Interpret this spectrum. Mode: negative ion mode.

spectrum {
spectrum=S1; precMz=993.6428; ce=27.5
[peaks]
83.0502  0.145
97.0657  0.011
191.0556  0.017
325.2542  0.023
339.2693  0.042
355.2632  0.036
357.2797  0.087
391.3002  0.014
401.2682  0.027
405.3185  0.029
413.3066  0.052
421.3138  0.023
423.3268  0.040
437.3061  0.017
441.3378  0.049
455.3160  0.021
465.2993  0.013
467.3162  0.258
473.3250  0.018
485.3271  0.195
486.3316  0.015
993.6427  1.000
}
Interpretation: Probably PI 46:6, C55H95O13P, as [M-H]-. Estimated probability 0.75.
Assigned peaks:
  m/z 83.0502 C5H7O-
  m/z 97.0657 C6H9O-
  m/z 191.0556 C7H11O6-
  m/z 325.2542 C23H33O-
  m/z 339.2693 C24H35O-
  m/z 355.2632 C24H35O2-
  m/z 357.2797 C24H37O2-
  m/z 391.3002 C28H39O-
  m/z 413.3066 C27H41O3-
  m/z 423.3268 C29H43O2-
  m/z 437.3061 C29H41O3-
  m/z 441.3378 C29H45O3-
  m/z 455.3160 C29H43O4-
  m/z 467.3162 C30H43O4-
  m/z 473.3250 C22H50O8P-
  m/z 485.3271 C30H45O5-
  m/z 993.6427 C55H94O13P- precursor

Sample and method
Source given for the study: Nerium oleander
Mass spectrometer: Q Exactive
Project: Reference metabolome of Nerium oleander, several tissues, redundant spectra removed
